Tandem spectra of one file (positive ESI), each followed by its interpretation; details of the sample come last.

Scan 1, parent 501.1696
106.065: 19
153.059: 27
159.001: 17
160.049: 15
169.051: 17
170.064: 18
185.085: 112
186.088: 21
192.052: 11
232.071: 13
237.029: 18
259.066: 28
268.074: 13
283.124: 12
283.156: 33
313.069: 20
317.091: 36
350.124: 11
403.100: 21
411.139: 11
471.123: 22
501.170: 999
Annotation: Tentative formulas, best first: C25H29N2O7S+ (100% of fragment height). tR 2.5 min.

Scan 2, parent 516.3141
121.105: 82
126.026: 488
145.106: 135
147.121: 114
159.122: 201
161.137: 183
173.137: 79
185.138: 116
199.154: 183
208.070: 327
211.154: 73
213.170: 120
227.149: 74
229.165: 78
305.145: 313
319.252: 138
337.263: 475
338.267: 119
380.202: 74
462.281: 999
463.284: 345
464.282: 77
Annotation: Tentative composition C26H46NO9+. A better scan would help confirm this. Some main peaks are unassigned, so the spectrum may be mixed. tR 3.8 min.

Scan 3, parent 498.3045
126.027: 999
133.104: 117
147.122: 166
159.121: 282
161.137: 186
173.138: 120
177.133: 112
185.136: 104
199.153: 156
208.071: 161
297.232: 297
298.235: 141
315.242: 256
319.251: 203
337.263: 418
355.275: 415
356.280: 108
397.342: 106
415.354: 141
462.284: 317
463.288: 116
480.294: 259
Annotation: Losses from the precursor: H2O to 480.294, 2 H2O to 462.284. tR 4.2 min.

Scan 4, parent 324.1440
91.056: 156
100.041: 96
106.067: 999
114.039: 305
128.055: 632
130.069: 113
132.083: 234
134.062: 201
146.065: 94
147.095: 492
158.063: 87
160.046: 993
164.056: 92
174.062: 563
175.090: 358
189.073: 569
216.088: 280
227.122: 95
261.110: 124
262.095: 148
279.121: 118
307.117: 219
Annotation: Losses from the precursor: NH3 to 307.117, CH3NO to 279.121. tR 2.2 min.

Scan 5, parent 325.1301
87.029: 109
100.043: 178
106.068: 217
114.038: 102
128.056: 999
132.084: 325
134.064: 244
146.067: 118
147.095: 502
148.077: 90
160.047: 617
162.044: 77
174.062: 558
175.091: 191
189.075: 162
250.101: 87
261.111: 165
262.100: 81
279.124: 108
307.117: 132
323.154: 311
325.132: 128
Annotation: Losses from the precursor: H2O to 307.117, CH2O2 to 279.124, CH2O2 + H2O to 261.111. tR 2.9 min.

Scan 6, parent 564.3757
89.063: 299
133.091: 331
160.049: 88
177.118: 144
181.055: 98
249.117: 177
261.047: 125
265.148: 88
267.163: 999
268.165: 165
301.139: 205
307.160: 160
317.079: 196
319.113: 298
319.160: 107
321.110: 107
321.141: 327
322.143: 95
323.157: 380
324.162: 87
337.116: 380 "C13H21O10+"
339.120: 90
Annotation: Tentative composition C28H54NO10+. This spectrum alone may not be enough to confirm it. tR 3.3 min.

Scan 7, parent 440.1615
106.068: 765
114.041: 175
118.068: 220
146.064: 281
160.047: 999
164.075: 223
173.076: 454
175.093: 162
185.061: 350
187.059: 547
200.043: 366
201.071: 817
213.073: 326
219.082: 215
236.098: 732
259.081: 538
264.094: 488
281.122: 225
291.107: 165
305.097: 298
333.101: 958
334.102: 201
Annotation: Not annotated. tR 3.2 min.

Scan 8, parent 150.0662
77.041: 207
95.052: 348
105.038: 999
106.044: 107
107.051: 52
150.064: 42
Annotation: C7H8N3O+; most likely C7H7N3O as [M+H]+. No structure assigned. Some main peaks are unassigned, so the spectrum may be mixed. tR 2.5 min.

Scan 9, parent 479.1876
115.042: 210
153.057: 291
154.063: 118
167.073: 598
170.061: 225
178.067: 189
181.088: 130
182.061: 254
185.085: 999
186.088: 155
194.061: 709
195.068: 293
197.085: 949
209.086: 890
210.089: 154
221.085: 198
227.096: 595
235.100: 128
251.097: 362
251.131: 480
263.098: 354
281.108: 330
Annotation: Tentative formulas, best first: C19H31N2O12+ (100% of fragment height). tR 2.5 min.

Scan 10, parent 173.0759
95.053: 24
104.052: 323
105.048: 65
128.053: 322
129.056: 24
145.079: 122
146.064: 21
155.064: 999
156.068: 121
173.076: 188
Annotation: Tentative formulas, best first: C7H13N2OS+ (83% of fragment height). The first would be C7H12N2OS as [M+H]+. If C7H13N2OS+: fragment formulas: 155.064 C7H11N2S+, 145.079 C6H13N2S+, 128.053 C6H10NS+, 105.048 C3H9N2S+, 104.052 C4H10NS+. Losses from the precursor: H2O to 155.064, CO to 145.079. tR 3.0 min.

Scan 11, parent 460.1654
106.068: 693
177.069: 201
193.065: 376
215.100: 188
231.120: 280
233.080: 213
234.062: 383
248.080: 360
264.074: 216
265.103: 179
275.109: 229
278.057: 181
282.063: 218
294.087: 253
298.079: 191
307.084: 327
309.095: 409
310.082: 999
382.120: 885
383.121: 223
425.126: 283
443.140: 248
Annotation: Losses from the precursor: NH3 to 443.140, H2O + NH3 to 425.126, C6H6 to 382.120. tR 2.8 min.

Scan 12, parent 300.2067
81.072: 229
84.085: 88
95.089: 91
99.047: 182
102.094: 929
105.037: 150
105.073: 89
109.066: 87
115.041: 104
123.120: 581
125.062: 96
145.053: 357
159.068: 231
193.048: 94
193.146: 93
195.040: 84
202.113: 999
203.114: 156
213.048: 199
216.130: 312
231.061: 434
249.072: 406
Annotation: Unknown. tR 3.0 min.

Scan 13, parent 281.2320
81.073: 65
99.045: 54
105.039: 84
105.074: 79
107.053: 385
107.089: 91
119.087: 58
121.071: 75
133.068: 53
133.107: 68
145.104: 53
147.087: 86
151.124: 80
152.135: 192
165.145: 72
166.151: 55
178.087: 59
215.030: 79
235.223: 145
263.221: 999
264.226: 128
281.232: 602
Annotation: Losses from the precursor: H2O to 263.221. By mass alone: 151.124 C9H15N2+. tR 4.2 min.

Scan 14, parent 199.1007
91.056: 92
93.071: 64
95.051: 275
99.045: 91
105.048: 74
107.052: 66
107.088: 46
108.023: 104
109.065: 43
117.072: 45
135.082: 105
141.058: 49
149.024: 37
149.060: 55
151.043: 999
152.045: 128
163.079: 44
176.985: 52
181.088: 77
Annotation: Probably not a sample metabolite as such: calcium adduct ion, CaC9H19O2+. tR 2.3 min.

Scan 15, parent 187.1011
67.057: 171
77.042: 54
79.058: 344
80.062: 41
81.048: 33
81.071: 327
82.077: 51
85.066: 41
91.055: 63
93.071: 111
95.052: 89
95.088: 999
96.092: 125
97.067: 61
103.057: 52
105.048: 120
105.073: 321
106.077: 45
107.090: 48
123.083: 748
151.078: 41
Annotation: Losses from the precursor: CH2O2 + H2O to 123.083. By mass alone: 93.071 C7H9+, 81.071 C6H9+. tR 2.7 min.

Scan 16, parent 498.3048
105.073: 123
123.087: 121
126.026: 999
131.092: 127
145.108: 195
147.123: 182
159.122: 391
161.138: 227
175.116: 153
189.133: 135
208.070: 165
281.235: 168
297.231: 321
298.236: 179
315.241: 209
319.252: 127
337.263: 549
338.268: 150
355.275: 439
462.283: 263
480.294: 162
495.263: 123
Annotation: Losses from the precursor: H2O to 480.294, 2 H2O to 462.283. tR 4.3 min.

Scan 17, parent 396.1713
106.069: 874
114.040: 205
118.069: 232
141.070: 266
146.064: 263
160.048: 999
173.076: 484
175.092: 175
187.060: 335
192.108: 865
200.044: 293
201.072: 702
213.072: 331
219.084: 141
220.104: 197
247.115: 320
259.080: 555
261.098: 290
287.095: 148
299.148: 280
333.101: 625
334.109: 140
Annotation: Not annotated. tR 3.4 min.

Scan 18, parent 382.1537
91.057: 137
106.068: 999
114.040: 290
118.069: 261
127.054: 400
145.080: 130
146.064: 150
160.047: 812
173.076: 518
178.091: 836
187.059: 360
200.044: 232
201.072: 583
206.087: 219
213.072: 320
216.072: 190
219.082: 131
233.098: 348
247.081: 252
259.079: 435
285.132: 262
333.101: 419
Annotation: Not annotated. tR 3.1 min.

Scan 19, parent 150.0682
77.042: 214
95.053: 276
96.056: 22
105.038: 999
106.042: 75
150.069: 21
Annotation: Tentative formulas, best first: C4H12N3OS+ (75% of fragment height). tR 3.7 min.

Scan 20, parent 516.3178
126.026: 501
147.121: 72
159.122: 159
161.137: 115
173.137: 83
175.154: 77
185.139: 121
199.154: 179
208.070: 230
209.137: 112 "C9H21O5+"
213.170: 150
227.151: 192
227.185: 90
305.144: 374
319.254: 256
337.263: 632
338.268: 196
355.273: 109
462.282: 999 "C26H40NO6+ loss of 3 H2O"
463.286: 342
464.280: 96
480.293: 93 "C26H42NO7+ loss of 2 H2O"
Annotation: Tentative composition C26H46NO9+. A better scan would help confirm this. tR 4.0 min.

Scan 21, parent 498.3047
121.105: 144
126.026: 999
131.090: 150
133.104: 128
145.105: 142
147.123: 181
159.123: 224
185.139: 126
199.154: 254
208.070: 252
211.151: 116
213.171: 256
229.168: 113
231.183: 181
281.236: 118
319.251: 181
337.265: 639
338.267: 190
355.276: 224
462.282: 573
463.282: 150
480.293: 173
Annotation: Losses from the precursor: H2O to 480.293, 2 H2O to 462.282. tR 4.2 min.

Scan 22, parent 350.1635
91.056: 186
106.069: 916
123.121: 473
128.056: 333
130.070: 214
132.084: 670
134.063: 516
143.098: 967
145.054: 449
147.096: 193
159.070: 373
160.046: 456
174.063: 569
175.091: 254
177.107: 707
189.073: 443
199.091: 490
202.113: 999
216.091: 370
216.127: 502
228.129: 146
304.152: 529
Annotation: No confident match or formula. tR 3.2 min.

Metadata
Species: Homo sapiens
Instrument: maXis
Preparation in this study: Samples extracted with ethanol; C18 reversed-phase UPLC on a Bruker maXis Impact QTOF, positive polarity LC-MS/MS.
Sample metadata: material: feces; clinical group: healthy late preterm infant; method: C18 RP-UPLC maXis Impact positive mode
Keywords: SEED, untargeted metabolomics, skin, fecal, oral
